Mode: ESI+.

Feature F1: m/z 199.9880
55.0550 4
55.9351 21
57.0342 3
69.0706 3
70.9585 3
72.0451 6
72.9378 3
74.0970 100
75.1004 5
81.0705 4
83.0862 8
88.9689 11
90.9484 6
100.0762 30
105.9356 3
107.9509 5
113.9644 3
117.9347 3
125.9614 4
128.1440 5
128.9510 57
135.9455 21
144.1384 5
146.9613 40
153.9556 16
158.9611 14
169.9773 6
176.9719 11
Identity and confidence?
Likely inorganic or metal-containing ion. Retention time: 569 s.

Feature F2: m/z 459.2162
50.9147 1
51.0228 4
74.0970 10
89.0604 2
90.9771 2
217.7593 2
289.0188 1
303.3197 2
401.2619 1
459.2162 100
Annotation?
Low-mass fragments fit 74.0970 C4H12N+, 51.0228 C4H3+. Ranked ion formulas (unconfirmed): C21H35N2O7S+ (score 0.10, explains 36%). Retention time: 570 s.

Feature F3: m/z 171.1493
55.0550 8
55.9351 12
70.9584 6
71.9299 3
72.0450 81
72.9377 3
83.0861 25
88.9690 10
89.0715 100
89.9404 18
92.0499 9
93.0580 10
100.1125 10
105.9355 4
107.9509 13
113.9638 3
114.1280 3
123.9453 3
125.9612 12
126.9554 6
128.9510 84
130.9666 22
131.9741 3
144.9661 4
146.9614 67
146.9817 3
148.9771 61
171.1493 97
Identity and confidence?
Ion C9H19N2O+, likely [M+H]+ of C9H18N2O; structure open. Retention time: 570 s.

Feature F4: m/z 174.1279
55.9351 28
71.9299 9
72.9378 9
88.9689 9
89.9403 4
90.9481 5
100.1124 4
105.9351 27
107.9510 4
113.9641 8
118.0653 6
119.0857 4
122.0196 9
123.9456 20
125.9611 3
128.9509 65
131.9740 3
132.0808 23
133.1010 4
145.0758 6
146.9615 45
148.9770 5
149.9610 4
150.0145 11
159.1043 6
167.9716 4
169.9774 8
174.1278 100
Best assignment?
Ion formula probably C12H16N+. Some main peaks are unassigned, so the spectrum may be mixed. Retention time: 570 s.

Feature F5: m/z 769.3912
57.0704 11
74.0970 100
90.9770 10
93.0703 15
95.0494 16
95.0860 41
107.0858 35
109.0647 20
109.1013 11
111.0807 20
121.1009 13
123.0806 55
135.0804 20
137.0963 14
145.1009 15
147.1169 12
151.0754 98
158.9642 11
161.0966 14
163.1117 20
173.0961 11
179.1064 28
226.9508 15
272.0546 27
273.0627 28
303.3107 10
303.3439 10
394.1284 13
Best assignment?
[M+H]+ of C41H56N2O12; a weak lead is CCCNCc1c2c(O)c3c(O)c(C)c4c(c3c1O)C(=O)C(C)(OC=CC(OC)C(C)C(OC(C)=O)C(C)C(O)C(C)C(O)C(C)C=CC=C(C)C(=O)N2)O4 or something close to it. Retention time: 571 s.
Possible structures for C41H56N2O12 [M+H]+ (probability): CCN(CC)C(=O)COc1cc2c(O)c3c(O)c(C)c4c(c13)C(=O)C(C)(OC=CC(OC)C(C)C(O)C(C)C(O)C(C)C(O)C(C)C=CC=C(C)C(=O)N2)O4 (29%); CCCNCc1c2c(O)c3c(O)c(C)c4c(c3c1O)C(=O)C(C)(OC=CC(OC)C(C)C(OC(C)=O)C(C)C(O)C(C)C(O)C(C)C=CC=C(C)C(=O)N2)O4 (7%); none of these (64%)
Peak assignments: 57.0704 C4H9+; 74.0970 C4H12N+; 93.0703 C7H9+; 95.0494 C6H7O+; 95.0860 C7H11+; 107.0858 C8H11+; 109.0647 C7H9O+; 109.1013 C8H13+; 111.0807 C7H11O+; 121.1009 C9H13+; 123.0806 C8H11O+; 135.0804 C9H11O+; 137.0963 C9H13O+; 145.1009 C11H13+; 147.1169 C11H15+; 151.0754 C9H11O2+; 161.0966 C11H13O+; 163.1117 C11H15O+; 173.0961 C12H13O+; 179.1064 C11H15O2+; 273.0627 C14H11NO5+•; 394.1284 C22H20NO6+

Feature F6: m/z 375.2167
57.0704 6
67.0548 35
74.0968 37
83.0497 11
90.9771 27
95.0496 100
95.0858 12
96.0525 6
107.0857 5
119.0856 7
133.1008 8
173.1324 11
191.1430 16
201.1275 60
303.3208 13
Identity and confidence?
[M+H-2H2O]+ of C22H34O7; a weak lead is Forskolin, C=CC1(C)CC(=O)C2(O)C(C)(O1)C(OC(C)=O)C(O)C1C(C)(C)CCC(O)C12C or something close to it. Class: Prenol lipids. Retention time: 572 s.
Possible structures (probability): Forskolin, C=CC1(C)CC(=O)C2(O)C(C)(O1)C(OC(C)=O)C(O)C1C(C)(C)CCC(O)C12C as [M+H-2H2O]+ (30%); Isoforskolin, C=CC1(C)CC(=O)C2(O)C(C)(O1)C(O)C(OC(C)=O)C1C(C)(C)CCC(O)C12C as [M+H-2H2O]+ (12%); C=CC1(C)CC(=O)C2(O)C(C)(O1)C(OC(C)=O)C=C1C(C)(C)CCC(O)C12C as [M+H-H2O]+ (9%); none of these (49%)
Peak assignments: 57.0704 C4H9+; 67.0548 C5H7+; 83.0497 C5H7O+; 95.0496 C6H7O+; 95.0858 C7H11+; 107.0857 C8H11+; 119.0856 C9H11+; 133.1008 C10H13+; 173.1324 C13H17+; 191.1430 C13H19O+; 201.1275 C14H17O+

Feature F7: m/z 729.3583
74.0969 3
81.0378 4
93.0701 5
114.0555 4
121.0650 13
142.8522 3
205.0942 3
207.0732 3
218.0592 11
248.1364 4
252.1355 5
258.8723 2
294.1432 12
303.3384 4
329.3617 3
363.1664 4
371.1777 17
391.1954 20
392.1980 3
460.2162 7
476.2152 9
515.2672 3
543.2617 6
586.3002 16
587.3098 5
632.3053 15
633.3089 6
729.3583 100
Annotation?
Ion C37H50N6NaO8+, likely [M+Na]+ of C37H50N6O8; structure open. Class: Peptidomimetics. Retention time: 574 s.
Possible structures for C37H50N6O8 [M+Na]+ (probability): CCCC=CC=CC(=O)NC(Cc1ccccc1)C(=O)NC1COC(=O)C2CCCN2C(=O)C(C)NC(=O)C(C)N(C)C(=O)C2CCCN2C1=O (in silico) (11%); none of these (89%)
Peak assignments: 74.0969 C4H12N+; 93.0701 C7H9+; 114.0555 C5H8NO2+; 121.0650 C8H9O+; 207.0732 C5H11N4O5+; 294.1432 C12H21N3NaO4+; 363.1664 C17H23N4O5+; 460.2162 C20H31N5NaO6+; 586.3002 C31H41N5NaO5+; 632.3053 C32H43N5NaO7+ (loss of C5H7NO); 729.3583 C37H50N6NaO8+ (precursor)

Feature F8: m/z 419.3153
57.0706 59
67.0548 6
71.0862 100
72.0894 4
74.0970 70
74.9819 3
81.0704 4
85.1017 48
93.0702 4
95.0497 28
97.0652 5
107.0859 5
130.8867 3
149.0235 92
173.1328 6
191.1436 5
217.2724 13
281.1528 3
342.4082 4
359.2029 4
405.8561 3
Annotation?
Ion C26H43O4+, likely [M+H]+ of C26H42O4; structure open. Class: Benzene and substituted derivatives. Retention time: 574 s.
Possible structures for C26H42O4 [M+H]+ (probability): Diisononyl phthalate, CC(C)CCCCCCOC(=O)c1ccccc1C(=O)OCCCCCCC(C)C (30%); Bis(3,5,5-trimethylhexyl) phthalate, CC(CCOC(=O)c1ccccc1C(=O)OCCC(C)CC(C)(C)C)CC(C)(C)C (5%); bis(2,4-dimethylheptyl) benzene-1,2-dicarboxylate, CCCC(C)CC(C)COC(=O)c1ccccc1C(=O)OCC(C)CC(C)CCC (3%); none of these (62%)
Peak assignments: 57.0706 C4H9+; 67.0548 C5H7+; 71.0862 C5H11+; 85.1017 C6H13+; 95.0497 C6H7O+; 97.0652 C6H9O+; 107.0859 C8H11+; 149.0235 C8H5O3+; 173.1328 C13H17+; 191.1436 C13H19O+

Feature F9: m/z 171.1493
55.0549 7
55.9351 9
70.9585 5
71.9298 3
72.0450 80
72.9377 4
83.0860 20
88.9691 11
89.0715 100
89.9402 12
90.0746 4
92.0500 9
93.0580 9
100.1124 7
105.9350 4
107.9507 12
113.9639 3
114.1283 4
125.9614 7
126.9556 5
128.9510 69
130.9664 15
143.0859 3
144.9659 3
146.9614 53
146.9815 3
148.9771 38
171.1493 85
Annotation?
Ion C9H19N2O+, likely [M+H]+ of C9H18N2O; structure open. Retention time: 577 s.

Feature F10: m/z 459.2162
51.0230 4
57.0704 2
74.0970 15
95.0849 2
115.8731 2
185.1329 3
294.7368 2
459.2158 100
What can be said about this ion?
Low-mass fragments fit 74.0970 C4H12N+, 57.0704 C4H9+, 51.0230 C4H3+. Ranked ion formulas (unconfirmed): C21H35N2O7S+ (score 0.47, explains 67%). Retention time: 577 s.

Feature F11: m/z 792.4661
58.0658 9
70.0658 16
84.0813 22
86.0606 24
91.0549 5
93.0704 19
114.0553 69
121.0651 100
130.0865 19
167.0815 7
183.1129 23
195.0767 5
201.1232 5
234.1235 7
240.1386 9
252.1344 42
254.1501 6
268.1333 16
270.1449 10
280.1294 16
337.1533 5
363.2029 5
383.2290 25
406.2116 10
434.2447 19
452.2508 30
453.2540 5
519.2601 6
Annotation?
Low-mass fragments fit 167.0815 C8H11N2O2+, 130.0865 C6H12NO2+, 121.0651 C8H9O+, 114.0553 C5H8NO2+, 93.0704 C7H9+, 86.0606 C4H8NO+, 84.0813 C5H10N+. Possible markers: 84.0813 (lysine or pipecolate immonium). Retention time: 577 s.

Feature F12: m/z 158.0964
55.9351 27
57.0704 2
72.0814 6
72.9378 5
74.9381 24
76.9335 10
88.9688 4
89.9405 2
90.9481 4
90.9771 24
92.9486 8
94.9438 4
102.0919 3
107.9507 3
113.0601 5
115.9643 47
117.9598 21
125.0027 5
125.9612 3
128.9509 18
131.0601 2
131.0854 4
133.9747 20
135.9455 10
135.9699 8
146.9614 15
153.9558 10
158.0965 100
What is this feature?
Low-mass fragments fit 131.0854 C10H11+. Retention time: 579 s.

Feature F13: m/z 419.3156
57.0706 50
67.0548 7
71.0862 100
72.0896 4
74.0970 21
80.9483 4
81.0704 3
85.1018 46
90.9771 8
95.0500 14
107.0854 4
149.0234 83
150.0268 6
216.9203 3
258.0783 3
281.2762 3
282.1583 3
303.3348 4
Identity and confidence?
Ion C26H43O4+, likely [M+H]+ of C26H42O4; structure open. Class: Benzene and substituted derivatives. Retention time: 581 s.
Possible structures for C26H42O4 [M+H]+ (probability): Diisononyl phthalate, CC(C)CCCCCCOC(=O)c1ccccc1C(=O)OCCCCCCC(C)C (30%); Bis(3,5,5-trimethylhexyl) phthalate, CC(CCOC(=O)c1ccccc1C(=O)OCCC(C)CC(C)(C)C)CC(C)(C)C (5%); bis(2,4-dimethylheptyl) benzene-1,2-dicarboxylate, CCCC(C)CC(C)COC(=O)c1ccccc1C(=O)OCC(C)CC(C)CCC (3%); none of these (62%)
Peak assignments: 57.0706 C4H9+; 67.0548 C5H7+; 71.0862 C5H11+; 85.1018 C6H13+; 95.0500 C6H7O+; 149.0234 C8H5O3+

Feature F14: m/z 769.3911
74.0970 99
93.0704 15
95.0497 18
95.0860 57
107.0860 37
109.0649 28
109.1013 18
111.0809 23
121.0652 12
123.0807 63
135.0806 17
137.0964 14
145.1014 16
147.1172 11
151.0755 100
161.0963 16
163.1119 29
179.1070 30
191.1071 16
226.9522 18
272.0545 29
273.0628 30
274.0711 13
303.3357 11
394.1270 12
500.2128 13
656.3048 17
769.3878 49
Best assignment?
[M+H]+ of C41H56N2O12; a weak lead is CCCNCc1c2c(O)c3c(O)c(C)c4c(c3c1O)C(=O)C(C)(OC=CC(OC)C(C)C(OC(C)=O)C(C)C(O)C(C)C(O)C(C)C=CC=C(C)C(=O)N2)O4 or something close to it. Retention time: 582 s.
Possible structures for C41H56N2O12 [M+H]+ (probability): CCN(CC)C(=O)COc1cc2c(O)c3c(O)c(C)c4c(c13)C(=O)C(C)(OC=CC(OC)C(C)C(O)C(C)C(O)C(C)C(O)C(C)C=CC=C(C)C(=O)N2)O4 (29%); CCCNCc1c2c(O)c3c(O)c(C)c4c(c3c1O)C(=O)C(C)(OC=CC(OC)C(C)C(OC(C)=O)C(C)C(O)C(C)C(O)C(C)C=CC=C(C)C(=O)N2)O4 (7%); none of these (64%)
Peak assignments: 74.0970 C4H12N+; 93.0704 C7H9+; 95.0497 C6H7O+; 95.0860 C7H11+; 107.0860 C8H11+; 109.0649 C7H9O+; 109.1013 C8H13+; 111.0809 C7H11O+; 121.0652 C8H9O+; 123.0807 C8H11O+; 135.0806 C9H11O+; 137.0964 C9H13O+; 145.1014 C11H13+; 147.1172 C11H15+; 151.0755 C9H11O2+; 161.0963 C11H13O+; 163.1119 C11H15O+; 179.1070 C11H15O2+; 191.1071 C12H15O2+; 273.0628 C14H11NO5+•; 274.0711 C14H12NO5+; 394.1270 C19H22O9+•; 500.2128 C23H34NO11+; 769.3878 C41H57N2O12+ (precursor)

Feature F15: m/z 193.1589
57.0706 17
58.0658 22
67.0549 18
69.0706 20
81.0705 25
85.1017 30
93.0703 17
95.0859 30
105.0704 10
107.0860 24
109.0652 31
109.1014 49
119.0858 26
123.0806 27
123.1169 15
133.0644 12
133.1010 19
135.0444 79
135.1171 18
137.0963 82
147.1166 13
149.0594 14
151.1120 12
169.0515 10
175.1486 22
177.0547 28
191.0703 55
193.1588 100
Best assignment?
Ion C13H21O+, likely [M+H]+ of C13H20O; structure open. Retention time: 583 s.
Possible structures for C13H20O [M+H]+ (probability): Ionone, CC(=O)C=CC1C(C)=CCCC1(C)C (11%); none of these (89%)
Peak assignments: 57.0706 C4H9+; 67.0549 C5H7+; 69.0706 C5H9+; 81.0705 C6H9+; 85.1017 C6H13+; 93.0703 C7H9+; 95.0859 C7H11+ (loss of C6H10O); 105.0704 C8H9+ (loss of C5H12O); 107.0860 C8H11+ (loss of C5H10O); 109.0652 C7H9O+ (loss of C6H12); 109.1014 C8H13+ (loss of C5H8O); 119.0858 C9H11+ (loss of C4H10O); 123.0806 C8H11O+ (loss of C5H10); 123.1169 C9H15+ (loss of C4H6O); 133.1010 C10H13+ (loss of C3H8O); 135.1171 C10H15+ (loss of C3H6O); 137.0963 C9H13O+ (loss of C4H8); 147.1166 C11H15+ (loss of C2H6O); 151.1120 C10H15O+ (loss of C3H6); 175.1486 C13H19+ (loss of H2O); 193.1588 C13H21O+ (precursor)

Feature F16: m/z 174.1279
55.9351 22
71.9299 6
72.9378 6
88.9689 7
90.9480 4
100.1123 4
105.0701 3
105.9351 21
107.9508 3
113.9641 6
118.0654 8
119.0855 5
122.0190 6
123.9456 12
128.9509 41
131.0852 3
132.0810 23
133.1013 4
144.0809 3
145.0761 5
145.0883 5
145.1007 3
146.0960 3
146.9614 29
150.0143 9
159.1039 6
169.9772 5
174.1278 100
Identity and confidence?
Ion formula probably C12H16N+. Retention time: 584 s.

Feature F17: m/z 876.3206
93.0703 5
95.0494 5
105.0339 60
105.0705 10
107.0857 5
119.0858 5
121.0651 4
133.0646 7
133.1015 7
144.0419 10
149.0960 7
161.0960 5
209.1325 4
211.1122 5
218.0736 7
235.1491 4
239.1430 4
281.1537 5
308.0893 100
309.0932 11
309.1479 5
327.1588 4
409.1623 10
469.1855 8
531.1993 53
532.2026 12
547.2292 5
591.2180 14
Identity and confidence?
Tentatively Paclitaxel, CC(=O)OC1C(=O)C2(C)C(O)CC3OCC3(OC(C)=O)C2C(OC(=O)c2ccccc2)C2(O)CC(OC(=O)C(O)C(NC(=O)c3ccccc3)c3ccccc3)C(C)=C1C2(C)C (C47H51NO14, [M+Na]+). Class: Prenol lipids. Retention time: 584 s.
Possible structures for C47H51NO14 [M+Na]+ (probability): Paclitaxel, CC(=O)OC1C(=O)C2(C)C(O)CC3OCC3(OC(C)=O)C2C(OC(=O)c2ccccc2)C2(O)CC(OC(=O)C(O)C(NC(=O)c3ccccc3)c3ccccc3)C(C)=C1C2(C)C (55%); CC(=O)OC1C(=O)C2(C)C(O)CC3OCC3(OC(=O)c3ccccc3)C2C(OC(C)=O)C2(O)CC(OC(=O)C(O)C(NC(=O)c3ccccc3)c3ccccc3)C(C)=C1C2(C)C (5%); CC(=O)OC1C(=O)C2(C)C(O)CC(OC(C)=O)C3(CO3)C2C(OC(=O)c2ccccc2)C2(O)CC(OC(=O)C(O)C(NC(=O)c3ccccc3)c3ccccc3)C(C)=C1C2(C)C (4%); none of these (36%)
Peak assignments: 93.0703 C7H9+; 95.0494 C6H7O+; 105.0339 C7H5O+; 105.0705 C8H9+; 107.0857 C8H11+; 119.0858 C9H11+; 121.0651 C8H9O+; 133.0646 C9H9O+; 133.1015 C10H13+; 144.0419 C7H7NNaO+; 149.0960 C10H13O+; 161.0960 C11H13O+; 209.1325 C16H17+; 211.1122 C15H15O+; 235.1491 C18H19+; 239.1430 C17H19O+; 281.1537 C19H21O2+; 308.0893 C16H15NNaO4+; 327.1588 C20H23O4+; 409.1623 C22H26NaO6+; 531.1993 C29H32NaO8+; 547.2292 C39H31O3+

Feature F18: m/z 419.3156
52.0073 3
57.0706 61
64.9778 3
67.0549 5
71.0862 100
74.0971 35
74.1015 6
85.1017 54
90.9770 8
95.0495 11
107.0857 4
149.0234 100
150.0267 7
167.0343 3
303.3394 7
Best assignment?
Ion C26H43O4+, likely [M+H]+ of C26H42O4; structure open. Class: Benzene and substituted derivatives. Retention time: 586 s.
Possible structures for C26H42O4 [M+H]+ (probability): Diisononyl phthalate, CC(C)CCCCCCOC(=O)c1ccccc1C(=O)OCCCCCCC(C)C (30%); Bis(3,5,5-trimethylhexyl) phthalate, CC(CCOC(=O)c1ccccc1C(=O)OCCC(C)CC(C)(C)C)CC(C)(C)C (5%); bis(2,4-dimethylheptyl) benzene-1,2-dicarboxylate, CCCC(C)CC(C)COC(=O)c1ccccc1C(=O)OCC(C)CC(C)CCC (3%); none of these (62%)
Peak assignments: 57.0706 C4H9+; 67.0549 C5H7+; 71.0862 C5H11+; 85.1017 C6H13+; 95.0495 C6H7O+; 107.0857 C8H11+; 149.0234 C8H5O3+

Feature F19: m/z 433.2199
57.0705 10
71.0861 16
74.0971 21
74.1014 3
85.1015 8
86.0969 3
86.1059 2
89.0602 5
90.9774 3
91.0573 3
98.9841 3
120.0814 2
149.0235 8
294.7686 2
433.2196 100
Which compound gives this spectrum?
Low-mass fragments fit 120.0814 C8H10N+, 89.0602 C4H9O2+, 86.0969 C5H12N+, 85.1015 C6H13+, 71.0861 C5H11+. Possible markers: 89.0602 (polyethylene glycol unit), 86.0969 (leucine or isoleucine immonium). Retention time: 587 s.

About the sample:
Instrument: Q Exactive HF
Preparation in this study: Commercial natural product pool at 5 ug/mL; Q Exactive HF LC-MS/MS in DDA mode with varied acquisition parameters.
Method: DDA, isolation window setting 3
Material: commercial natural products pool
Dose: 5 ug/mL
Dataset: LC-MS/MS DDA Method Optimization Natural Products
Tags: Natural compounds, Parameters, DDA
